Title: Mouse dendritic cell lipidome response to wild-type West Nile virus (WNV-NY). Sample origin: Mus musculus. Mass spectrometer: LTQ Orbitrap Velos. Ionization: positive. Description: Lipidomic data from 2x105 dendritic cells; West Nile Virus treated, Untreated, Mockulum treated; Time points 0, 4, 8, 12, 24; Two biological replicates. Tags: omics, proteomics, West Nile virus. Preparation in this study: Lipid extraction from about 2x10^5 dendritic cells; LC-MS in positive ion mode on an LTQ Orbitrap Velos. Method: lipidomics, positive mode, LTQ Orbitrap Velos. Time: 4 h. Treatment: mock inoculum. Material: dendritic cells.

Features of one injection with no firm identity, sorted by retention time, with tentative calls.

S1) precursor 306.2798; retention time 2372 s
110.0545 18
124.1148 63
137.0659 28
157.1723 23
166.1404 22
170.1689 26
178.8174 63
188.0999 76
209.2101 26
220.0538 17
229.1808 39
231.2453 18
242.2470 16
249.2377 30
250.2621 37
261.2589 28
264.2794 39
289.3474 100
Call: Losses from the precursor: CH3NO to 261.2589. No formula scored well. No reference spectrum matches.

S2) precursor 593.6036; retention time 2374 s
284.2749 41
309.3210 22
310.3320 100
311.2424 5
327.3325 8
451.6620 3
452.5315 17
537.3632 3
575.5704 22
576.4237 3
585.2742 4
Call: Best ion formula, uncertain: C38H77N2O2+. This scan alone may not settle the call.

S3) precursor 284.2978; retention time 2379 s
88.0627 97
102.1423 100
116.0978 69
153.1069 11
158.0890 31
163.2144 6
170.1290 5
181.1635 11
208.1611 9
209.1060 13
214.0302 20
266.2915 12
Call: Composition C18H38NO+; not identified further.

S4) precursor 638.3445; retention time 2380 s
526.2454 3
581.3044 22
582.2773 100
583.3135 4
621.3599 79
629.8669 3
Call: Best ion formula, uncertain: C33H54NO7P2+. Another ion of the same compound would help confirm this.

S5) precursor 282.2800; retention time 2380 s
95.0867 4 C7H11+
97.1023 6 C7H13+
100.0769 3 C5H10NO+
109.1024 3 C8H13+
111.0817 2 C7H11O+
111.1182 5 C8H15+
114.0926 6 C6H12NO+
121.1025 3 C9H13+
123.1182 2 C9H15+
125.0975 2 C8H13O+
128.1084 4 C7H14NO+
135.1183 4 C10H15+
142.1242 4 C8H16NO+
149.1341 4 C11H17+
156.1401 3 C9H18NO+
163.1499 3
170.1557 3 C10H20NO+
177.1659 2
184.1715 2 C11H22NO+ loss of C7H14
247.2448 20 C18H31+ loss of H2O + NH3
265.2557 21 C18H33O+ loss of NH3
282.2824 100 C18H36NO+ precursor
Call: A weak lead: FA 18:1 amide, C18H35NO, [M+H]+. Estimated probability 0.50.

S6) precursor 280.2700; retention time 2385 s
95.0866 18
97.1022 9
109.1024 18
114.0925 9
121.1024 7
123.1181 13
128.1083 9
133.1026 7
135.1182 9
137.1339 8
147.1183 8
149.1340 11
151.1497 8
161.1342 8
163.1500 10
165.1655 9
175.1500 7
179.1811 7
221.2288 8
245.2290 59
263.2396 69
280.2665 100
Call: No formula scored well. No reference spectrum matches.

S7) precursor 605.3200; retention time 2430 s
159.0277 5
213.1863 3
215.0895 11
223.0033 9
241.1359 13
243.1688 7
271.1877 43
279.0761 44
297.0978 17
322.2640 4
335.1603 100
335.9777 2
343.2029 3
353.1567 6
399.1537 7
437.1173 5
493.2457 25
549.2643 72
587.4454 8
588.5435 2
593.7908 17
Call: Composition C33H51O6P2+; not identified further. This scan alone may not settle the call.

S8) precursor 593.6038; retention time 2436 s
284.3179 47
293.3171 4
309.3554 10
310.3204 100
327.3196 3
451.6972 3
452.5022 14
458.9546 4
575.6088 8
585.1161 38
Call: Likely formula C38H76N2O2 ([M+H]+, ion C38H77N2O2+).

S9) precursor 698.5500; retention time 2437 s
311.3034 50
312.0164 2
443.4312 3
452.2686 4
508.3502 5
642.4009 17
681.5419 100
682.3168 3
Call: Reads as inorganic or metal-containing ion. This scan alone may not settle the call. Estimated probability 0.78.

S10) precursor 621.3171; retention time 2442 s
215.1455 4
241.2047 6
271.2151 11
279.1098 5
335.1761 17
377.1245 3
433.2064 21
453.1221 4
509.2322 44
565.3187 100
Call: Composition C33H51O7P2+; not identified further. This scan alone may not settle the call.

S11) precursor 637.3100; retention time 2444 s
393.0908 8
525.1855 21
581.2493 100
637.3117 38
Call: Losses from the precursor: C4H8 to 581.2493. Tentative formulas, best first: C29H49O15+ 0.47. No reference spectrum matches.

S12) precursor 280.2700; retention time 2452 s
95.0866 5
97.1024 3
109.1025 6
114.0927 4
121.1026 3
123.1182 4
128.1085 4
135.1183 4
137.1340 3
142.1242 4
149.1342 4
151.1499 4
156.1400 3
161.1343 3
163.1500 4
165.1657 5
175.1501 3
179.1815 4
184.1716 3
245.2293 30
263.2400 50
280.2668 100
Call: No formula scored well. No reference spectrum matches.

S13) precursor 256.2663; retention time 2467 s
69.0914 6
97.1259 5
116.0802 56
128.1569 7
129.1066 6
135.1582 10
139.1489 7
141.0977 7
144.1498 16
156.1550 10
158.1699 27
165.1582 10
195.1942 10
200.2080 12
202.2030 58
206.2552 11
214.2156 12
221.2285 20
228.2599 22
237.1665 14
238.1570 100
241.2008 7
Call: Losses from the precursor: H2O + NH3 to 221.2285. Small ions: 139.1489 C10H19+. No formula scored well. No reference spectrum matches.

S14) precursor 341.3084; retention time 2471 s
95.0866 42 C7H11+
97.1023 18 C7H13+
101.0607 1
103.0765 6 C5H11O2+
109.1024 27 C8H13+
111.1180 8 C8H15+
117.0922 3 C6H13O2+
121.1024 2 C9H13+
123.1182 13 C9H15+
125.0975 2 C8H13O+
125.1340 2
135.1180 2 C10H15+
137.1339 4 C10H17+
139.1129 2 C9H15O+
149.1340 2 C11H17+
151.1500 2 C11H19+
173.1554 1
201.1864 1
215.2027 1
267.2712 3 C18H35O+ loss of C3H6O2
285.2819 17 C18H37O2+ loss of C3H4O
341.3091 100 C21H41O3+ precursor
Call: Likely the lipid MG 18:0 (C21H42O4, [M+H-H2O]+). Estimated probability 0.82.

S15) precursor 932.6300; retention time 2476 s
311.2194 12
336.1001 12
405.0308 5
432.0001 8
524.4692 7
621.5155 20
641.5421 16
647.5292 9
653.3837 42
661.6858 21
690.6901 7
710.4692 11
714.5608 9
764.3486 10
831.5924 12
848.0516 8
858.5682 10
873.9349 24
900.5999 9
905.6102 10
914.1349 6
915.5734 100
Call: Best ion formula, uncertain: C49H91NO13P+.

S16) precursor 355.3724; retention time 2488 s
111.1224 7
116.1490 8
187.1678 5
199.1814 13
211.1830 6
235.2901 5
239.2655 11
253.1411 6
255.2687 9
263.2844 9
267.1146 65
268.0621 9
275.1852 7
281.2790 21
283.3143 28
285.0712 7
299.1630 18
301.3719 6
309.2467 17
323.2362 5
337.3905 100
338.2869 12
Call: Reads as siloxane background ion. This scan alone may not settle the call. Estimated probability 0.93.

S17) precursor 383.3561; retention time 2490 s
95.0866 7 C7H11+
97.1018 3
98.9769 4
109.1024 100 C8H13+
127.1134 2
227.0503 3
282.2904 3
283.2924 3
327.0823 18
340.2557 3
341.2590 3
Call: Likely formula C24H46O3 ([M+H]+, ion C24H47O3+). This scan alone may not settle the call. Estimated probability 0.73.

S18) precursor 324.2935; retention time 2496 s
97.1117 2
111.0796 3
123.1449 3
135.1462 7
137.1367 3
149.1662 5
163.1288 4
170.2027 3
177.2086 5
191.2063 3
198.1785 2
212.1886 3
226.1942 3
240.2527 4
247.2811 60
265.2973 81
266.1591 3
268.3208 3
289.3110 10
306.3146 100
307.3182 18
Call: Composition C20H38NO2+; not identified further. This scan alone may not settle the call. Much of the strong signal is not assigned to this ion.

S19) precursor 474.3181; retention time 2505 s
306.1284 14 C16H21NO3P+
325.3133 4
362.1917 100 C20H29NO3P+
418.2548 34 C24H37NO3P+ loss of C4H8
474.3182 3 C28H45NO3P+ precursor
Call: Best ion formula, uncertain: C28H45NO3P+. Estimated probability 0.72.
Structure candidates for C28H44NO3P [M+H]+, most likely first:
18% CC(C)(C)c1ccc(OP(N)(=O)Oc2ccc(C(C)(C)C)cc2C(C)(C)C)c(C(C)(C)C)c1 (in silico)
82% not listed

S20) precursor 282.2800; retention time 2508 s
95.0866 6 C7H11+
97.1022 10 C7H13+
100.0768 5 C5H10NO+
109.1023 6 C8H13+
111.0817 3 C7H11O+
111.1181 8 C8H15+
114.0926 8 C6H12NO+
121.1024 5 C9H13+
123.1181 3 C9H15+
125.0975 3 C8H13O+
128.1083 7 C7H14NO+
135.1182 7 C10H15+
139.1131 3 C9H15O+
142.1241 6 C8H16NO+
149.1340 6 C11H17+
156.1400 4 C9H18NO+
163.1499 5
170.1555 3 C10H20NO+
177.1657 3
247.2446 24 C18H31+ loss of H2O + NH3
265.2555 25 C18H33O+ loss of NH3
282.2821 100 C18H36NO+ precursor
Call: A weak lead: FA 18:1 amide, C18H35NO, [M+H]+. Estimated probability 0.53.

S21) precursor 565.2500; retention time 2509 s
159.0817 4 C11H11O+
193.0426 3
213.1652 3
215.1453 22 C15H19O+
223.0542 24 C11H12O3P+
241.1997 3
243.1788 4
271.2083 28 C19H27O+
279.1169 41
281.2973 3
282.2820 5
297.1285 3
299.3094 5
309.3286 3
310.3112 5
327.3399 5
335.1801 27
377.0961 7 C15H23O7P2+
397.0650 4 C17H19O7P2+
453.1267 31 C21H27O7P2+
509.1901 100 C25H35O7P2+ loss of C4H8
565.2532 71 C29H43O7P2+ precursor
Call: Best ion formula, uncertain: C29H43O7P2+. Estimated probability 0.58.

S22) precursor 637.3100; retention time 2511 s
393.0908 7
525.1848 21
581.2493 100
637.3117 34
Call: Losses from the precursor: C4H8 to 581.2493. Tentative formulas, best first: C29H49O15+ 0.47. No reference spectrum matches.
